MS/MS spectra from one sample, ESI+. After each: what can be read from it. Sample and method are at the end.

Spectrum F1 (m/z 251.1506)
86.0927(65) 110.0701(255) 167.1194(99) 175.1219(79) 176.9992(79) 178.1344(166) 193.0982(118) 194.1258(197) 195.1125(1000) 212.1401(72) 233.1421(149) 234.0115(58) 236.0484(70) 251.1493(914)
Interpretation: Likely formula C12H18N4O2 ([M+H]+, ion C12H19N4O2+). This scan alone may not settle the call. (p = 0.80). RT = 71 s.
Chance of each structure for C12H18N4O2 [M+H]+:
  Cyclo(histidyl-leucyl), CC(C)CC1NC(=O)C(Cc2cnc[nH]2)NC1=O, p=0.30
  something else, p=0.70

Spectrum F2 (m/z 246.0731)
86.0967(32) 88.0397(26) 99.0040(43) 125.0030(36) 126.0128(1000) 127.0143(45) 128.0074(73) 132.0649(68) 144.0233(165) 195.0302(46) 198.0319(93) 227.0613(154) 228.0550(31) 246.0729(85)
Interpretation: Likely iron adduct ion: FeC10H22OS+. (p = 0.53). RT = 48 s

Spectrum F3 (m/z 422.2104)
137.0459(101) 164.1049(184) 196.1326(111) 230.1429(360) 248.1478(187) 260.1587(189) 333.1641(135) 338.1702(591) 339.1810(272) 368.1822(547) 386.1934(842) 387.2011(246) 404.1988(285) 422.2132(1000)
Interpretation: Precursor loses H2O to 404.1988, C6H10O5 to 260.1587. No confident formula. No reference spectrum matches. RT = 45 s

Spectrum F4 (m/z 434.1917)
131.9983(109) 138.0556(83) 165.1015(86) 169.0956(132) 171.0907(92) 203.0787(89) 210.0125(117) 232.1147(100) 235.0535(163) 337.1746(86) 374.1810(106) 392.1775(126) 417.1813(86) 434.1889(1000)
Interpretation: Ion formula probably C25H28N3O2S+. This scan alone may not settle the call. RT = 51 s

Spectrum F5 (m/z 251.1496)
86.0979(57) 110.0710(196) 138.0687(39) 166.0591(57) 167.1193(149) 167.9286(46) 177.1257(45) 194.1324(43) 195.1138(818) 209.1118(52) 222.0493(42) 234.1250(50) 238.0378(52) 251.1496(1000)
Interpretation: Composition C12H19N4O2+; not identified further. This scan alone may not settle the call. RT = 75 s

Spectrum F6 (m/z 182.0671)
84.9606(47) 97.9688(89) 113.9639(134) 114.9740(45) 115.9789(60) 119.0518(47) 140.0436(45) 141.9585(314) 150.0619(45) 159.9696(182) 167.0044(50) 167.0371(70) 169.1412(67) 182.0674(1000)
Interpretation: Ion formula probably C6H8N5O2+. The call may need more than this one scan. RT = 56 s

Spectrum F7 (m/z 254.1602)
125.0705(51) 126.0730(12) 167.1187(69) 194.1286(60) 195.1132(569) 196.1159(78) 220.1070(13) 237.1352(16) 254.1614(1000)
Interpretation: Peaks explained: 195.1132 C10H15N2O2+, 194.1286 C10H16N3O+. [M+H]+ of C11H19N5O2; a weak lead is Verpacamide A, NC(N)=NCCCC1NC(=O)C2CCCN2C1=O or something close to it. (p = 0.59). RT = 73 s.
Chance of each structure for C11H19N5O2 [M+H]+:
  Verpacamide A, NC(N)=NCCCC1NC(=O)C2CCCN2C1=O, p=0.59
  something else, p=0.41

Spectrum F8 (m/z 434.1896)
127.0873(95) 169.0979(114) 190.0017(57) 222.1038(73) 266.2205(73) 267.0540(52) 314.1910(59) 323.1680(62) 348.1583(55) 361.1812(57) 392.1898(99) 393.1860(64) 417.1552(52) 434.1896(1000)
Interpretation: [M+Na]+ of C23H29N3O2S; a weak lead is Acetophenazine, CC(=O)c1ccc2c(c1)N(CCCN1CCN(CCO)CC1)c1ccccc1S2 or something close to it. This scan alone may not settle the call. (p = 0.60). RT = 48 s.
Chance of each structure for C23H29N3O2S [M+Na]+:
  Acetophenazine, CC(=O)c1ccc2c(c1)N(CCCN1CCN(CCO)CC1)c1ccccc1S2, p=0.31
  something else, p=0.69

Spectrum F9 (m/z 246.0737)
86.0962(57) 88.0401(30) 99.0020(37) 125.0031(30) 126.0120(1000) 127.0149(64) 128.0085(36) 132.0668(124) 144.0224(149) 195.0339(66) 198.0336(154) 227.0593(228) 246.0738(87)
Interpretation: Likely iron adduct ion: FeC10H22OS+. (p = 0.53). RT = 52 s

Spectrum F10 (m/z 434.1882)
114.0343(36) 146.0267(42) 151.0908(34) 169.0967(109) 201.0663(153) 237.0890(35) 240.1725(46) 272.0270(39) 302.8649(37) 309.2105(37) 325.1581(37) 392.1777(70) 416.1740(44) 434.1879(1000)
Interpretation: Precursor loses C2H2O to 392.1777. [M+Na]+ of C23H29N3O2S; a weak lead is Acetophenazine, CC(=O)c1ccc2c(c1)N(CCCN1CCN(CCO)CC1)c1ccccc1S2 or something close to it. This scan alone may not settle the call. (p = 0.56). RT = 58 s.
Chance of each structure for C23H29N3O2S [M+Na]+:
  Acetophenazine, CC(=O)c1ccc2c(c1)N(CCCN1CCN(CCO)CC1)c1ccccc1S2, p=0.31
  something else, p=0.69

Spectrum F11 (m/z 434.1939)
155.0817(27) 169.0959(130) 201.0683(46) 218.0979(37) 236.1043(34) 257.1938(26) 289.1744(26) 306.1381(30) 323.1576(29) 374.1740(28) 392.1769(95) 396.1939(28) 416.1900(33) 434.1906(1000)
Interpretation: Precursor loses C2H4O2 to 374.1740. No confident formula. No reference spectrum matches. RT = 79 s

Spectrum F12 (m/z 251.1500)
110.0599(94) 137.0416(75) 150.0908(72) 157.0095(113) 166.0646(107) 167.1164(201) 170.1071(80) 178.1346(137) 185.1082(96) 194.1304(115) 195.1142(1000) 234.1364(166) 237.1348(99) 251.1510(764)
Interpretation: Composition C12H19N4O2+; not identified further. This scan alone may not settle the call. RT = 65 s

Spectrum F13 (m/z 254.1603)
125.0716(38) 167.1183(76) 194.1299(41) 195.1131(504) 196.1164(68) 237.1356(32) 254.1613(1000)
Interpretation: Fragments: 195.1131 C10H15N2O2+, 167.1183 C9H15N2O+. [M+H]+ of C11H19N5O2; a weak lead is Verpacamide A, NC(N)=NCCCC1NC(=O)C2CCCN2C1=O or something close to it. Likely class: Carboxylic acids and derivatives. (p = 0.59). RT = 71 s.
Chance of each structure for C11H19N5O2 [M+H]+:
  Verpacamide A, NC(N)=NCCCC1NC(=O)C2CCCN2C1=O, p=0.59
  something else, p=0.41

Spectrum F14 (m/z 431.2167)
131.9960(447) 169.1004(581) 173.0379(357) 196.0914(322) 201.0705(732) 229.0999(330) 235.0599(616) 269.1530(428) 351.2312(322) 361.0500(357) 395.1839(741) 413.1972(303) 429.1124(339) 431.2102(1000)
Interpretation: Small ions: 169.1004 C13H13+. No confident formula. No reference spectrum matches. RT = 62 s

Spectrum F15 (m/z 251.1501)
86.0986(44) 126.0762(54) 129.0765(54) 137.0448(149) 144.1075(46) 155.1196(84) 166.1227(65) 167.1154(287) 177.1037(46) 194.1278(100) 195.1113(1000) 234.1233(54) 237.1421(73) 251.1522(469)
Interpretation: Likely formula C12H18N4O2 ([M+H]+, ion C12H19N4O2+). Likely class: Carboxylic acids and derivatives. This scan alone may not settle the call. (p = 0.77). RT = 61 s.
Chance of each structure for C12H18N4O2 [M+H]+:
  Cyclo(histidyl-leucyl), CC(C)CC1NC(=O)C(Cc2cnc[nH]2)NC1=O, p=0.30
  something else, p=0.70

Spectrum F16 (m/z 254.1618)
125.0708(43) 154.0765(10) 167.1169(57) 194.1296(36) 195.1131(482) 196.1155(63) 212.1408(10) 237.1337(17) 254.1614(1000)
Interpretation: Main product ions: 195.1131 C10H15N2O2+, 167.1169 C9H15N2O+. [M+H]+ of C11H19N5O2; a weak lead is Verpacamide A, NC(N)=NCCCC1NC(=O)C2CCCN2C1=O or something close to it. (p = 0.59). RT = 74 s.
Chance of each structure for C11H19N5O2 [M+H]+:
  Verpacamide A, NC(N)=NCCCC1NC(=O)C2CCCN2C1=O, p=0.59
  something else, p=0.41

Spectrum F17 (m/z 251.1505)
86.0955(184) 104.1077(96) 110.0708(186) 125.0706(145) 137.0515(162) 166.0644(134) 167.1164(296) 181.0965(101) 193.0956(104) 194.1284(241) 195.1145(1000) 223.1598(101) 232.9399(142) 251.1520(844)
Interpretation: Small ions: 104.1077 C5H14NO+, 86.0955 C5H12N+. Often a marker: 86.0955 (leucine or isoleucine immonium); isomers are possible. No confident formula. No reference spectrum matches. RT = 63 s

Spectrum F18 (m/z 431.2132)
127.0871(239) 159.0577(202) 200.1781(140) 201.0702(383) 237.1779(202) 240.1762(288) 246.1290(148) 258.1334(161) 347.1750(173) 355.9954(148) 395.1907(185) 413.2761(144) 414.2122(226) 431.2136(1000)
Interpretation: Precursor loses 2 H2O to 395.1907. Small ions: 127.0871 C6H11N2O+. No confident formula. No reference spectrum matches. RT = 63 s

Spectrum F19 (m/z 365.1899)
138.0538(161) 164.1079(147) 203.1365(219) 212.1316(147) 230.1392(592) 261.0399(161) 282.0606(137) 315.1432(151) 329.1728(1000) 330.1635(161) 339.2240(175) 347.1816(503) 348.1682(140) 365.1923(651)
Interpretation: Precursor loses C6H10O5 to 203.1365. Ion formula probably C15H29N2O8+. This scan alone may not settle the call. RT = 64 s

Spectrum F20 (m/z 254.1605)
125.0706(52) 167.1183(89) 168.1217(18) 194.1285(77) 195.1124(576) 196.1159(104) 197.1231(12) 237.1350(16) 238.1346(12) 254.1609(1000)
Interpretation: Main product ions: 195.1124 C10H15N2O2+, 194.1285 C10H16N3O+, 167.1183 C9H15N2O+, 125.0706 C6H9N2O+. [M+H]+ of C11H19N5O2; a weak lead is Verpacamide A, NC(N)=NCCCC1NC(=O)C2CCCN2C1=O or something close to it. (p = 0.58). RT = 72 s.
Chance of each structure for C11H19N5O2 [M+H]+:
  Verpacamide A, NC(N)=NCCCC1NC(=O)C2CCCN2C1=O, p=0.58
  something else, p=0.42

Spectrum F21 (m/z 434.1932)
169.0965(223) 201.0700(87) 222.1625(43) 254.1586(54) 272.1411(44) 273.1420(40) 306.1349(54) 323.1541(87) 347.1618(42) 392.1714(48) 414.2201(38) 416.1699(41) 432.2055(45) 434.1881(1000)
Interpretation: Precursor loses C6H10O5 to 272.1411. Ranked ion formulas (unconfirmed): C18H32N3O7S+ (74% of fragment height). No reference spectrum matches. RT = 67 s

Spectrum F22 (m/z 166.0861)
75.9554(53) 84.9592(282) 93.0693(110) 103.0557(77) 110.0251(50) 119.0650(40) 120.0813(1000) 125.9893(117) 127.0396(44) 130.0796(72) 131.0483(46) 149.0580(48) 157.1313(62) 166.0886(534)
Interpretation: Precursor loses CH2O2 to 120.0813. Ranked ion formulas (unconfirmed): C9H12NO2+ (27% of fragment height). Top candidate: [M+H]+ of C9H11NO2. Assuming C9H12NO2+: assigned ions: 131.0483 C9H7O+, 120.0813 C8H10N+, 93.0693 C7H9+. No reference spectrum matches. RT = 52 s

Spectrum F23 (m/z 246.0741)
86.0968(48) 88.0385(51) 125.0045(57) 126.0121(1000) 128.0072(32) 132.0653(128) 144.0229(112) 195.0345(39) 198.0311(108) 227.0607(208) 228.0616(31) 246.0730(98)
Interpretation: Likely iron adduct ion: FeC10H22OS+. (p = 0.53). RT = 49 s

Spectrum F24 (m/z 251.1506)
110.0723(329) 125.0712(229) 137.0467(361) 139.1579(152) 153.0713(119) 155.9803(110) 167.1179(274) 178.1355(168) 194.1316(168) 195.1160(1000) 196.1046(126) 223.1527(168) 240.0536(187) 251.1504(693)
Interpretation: Composition C12H19N4O2+; not identified further. This scan alone may not settle the call. RT = 65 s

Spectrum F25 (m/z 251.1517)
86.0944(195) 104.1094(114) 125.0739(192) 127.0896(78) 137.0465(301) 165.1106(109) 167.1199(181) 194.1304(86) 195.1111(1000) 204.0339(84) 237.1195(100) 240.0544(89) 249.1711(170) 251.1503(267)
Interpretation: Ion formula probably C12H19N4O2+. This scan alone may not settle the call. RT = 59 s

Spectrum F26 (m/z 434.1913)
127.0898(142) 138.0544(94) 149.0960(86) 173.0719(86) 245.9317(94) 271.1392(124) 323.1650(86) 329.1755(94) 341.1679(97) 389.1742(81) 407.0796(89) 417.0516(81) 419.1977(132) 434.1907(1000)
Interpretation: Ion formula probably C25H28N3O2S+. This scan alone may not settle the call. RT = 47 s

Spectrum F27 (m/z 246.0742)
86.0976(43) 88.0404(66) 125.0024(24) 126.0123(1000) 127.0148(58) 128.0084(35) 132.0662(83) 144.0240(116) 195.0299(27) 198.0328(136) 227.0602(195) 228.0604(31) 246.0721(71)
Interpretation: Likely iron adduct ion: FeC10H22OS+. (p = 0.53). RT = 48 s

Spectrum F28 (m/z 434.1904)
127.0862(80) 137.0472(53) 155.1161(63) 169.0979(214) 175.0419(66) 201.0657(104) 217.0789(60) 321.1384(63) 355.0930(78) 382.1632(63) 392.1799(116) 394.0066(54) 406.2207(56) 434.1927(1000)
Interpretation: Precursor loses C2H2O to 392.1799. No confident formula. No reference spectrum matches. RT = 54 s

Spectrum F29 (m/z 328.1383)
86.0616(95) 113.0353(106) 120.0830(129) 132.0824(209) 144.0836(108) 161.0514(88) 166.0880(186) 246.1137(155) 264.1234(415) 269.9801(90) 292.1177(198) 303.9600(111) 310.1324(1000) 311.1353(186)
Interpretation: Precursor loses 2 H2O to 292.1177. Peaks explained: 292.1177 C15H18NO5+, 264.1234 C14H18NO4+. Likely formula C15H21NO7 ([M+H]+, ion C15H22NO7+). RT = 66 s

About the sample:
Source: Homo sapiens
Instrument: maXis
Study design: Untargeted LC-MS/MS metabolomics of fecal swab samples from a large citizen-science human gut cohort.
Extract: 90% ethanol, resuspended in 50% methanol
Clinical group: unhealthy (not otherwise specified)
Material: feces
Title: AmericanGut3K dataset
